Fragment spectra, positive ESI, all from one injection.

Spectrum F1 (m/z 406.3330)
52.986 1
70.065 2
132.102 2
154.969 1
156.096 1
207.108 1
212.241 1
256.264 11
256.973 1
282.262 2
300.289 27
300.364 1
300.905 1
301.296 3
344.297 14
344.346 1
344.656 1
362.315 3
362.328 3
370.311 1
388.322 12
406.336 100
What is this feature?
Precursor loses H2O to 388.322. Formula candidates: C25H44NO3+ (score 0.97, explains 59%). The first would be C25H43NO3 as [M+H]+. Assuming C25H44NO3+: fragments: 388.322 C25H42NO2+, 370.311 C25H40NO+, 344.297 C23H38NO+, 300.289 C18H38NO2+, 256.264 C16H34NO+, 132.102 C6H14NO2+, 70.065 C4H8N+. Retention 13.8 min.

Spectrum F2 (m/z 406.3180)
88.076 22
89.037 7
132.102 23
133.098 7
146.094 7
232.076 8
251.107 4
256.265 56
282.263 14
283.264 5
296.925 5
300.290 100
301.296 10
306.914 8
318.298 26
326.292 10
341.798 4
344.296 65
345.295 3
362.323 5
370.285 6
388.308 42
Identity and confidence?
Tentative composition C21H44NO6+. Confidence 0.59. Retention 13.8 min.
Peaks: 88.076 C4H10NO+ | 132.102 C6H14NO2+ | 256.265 C16H34NO+ | 300.290 C18H38NO2+ | 388.308 C21H42NO5+ loss of H2O

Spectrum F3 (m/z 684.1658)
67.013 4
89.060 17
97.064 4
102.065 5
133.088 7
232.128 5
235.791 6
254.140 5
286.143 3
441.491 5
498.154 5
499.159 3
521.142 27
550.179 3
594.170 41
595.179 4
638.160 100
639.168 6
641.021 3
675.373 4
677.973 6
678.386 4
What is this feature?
Precursor loses CH2O2 to 638.160. Retention 13.8 min.

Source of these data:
Source: Mus musculus
MS platform: 6545 Q-TOF LC/MS
Preparation in this study: BALF extracted with chloroform-methanol-water (1:3:1); LC-MS/MS on Agilent 6545 Q-TOF, Poroshell 120 SB-C18 column (2.1 x 100 mm, 2.7 um), positive electrospray.
Material: bronchoalveolar lavage fluid
Health: ARDS (acute respiratory distress syndrome)
Extract: chloroform-methanol-water (1:3:1)
Latitude and longitude as deposited: 40.00 N, 83.02 W
Treatment: sham
Title: Untargeted metabolomics of mice BALF (treatment of ARDS with EVs)
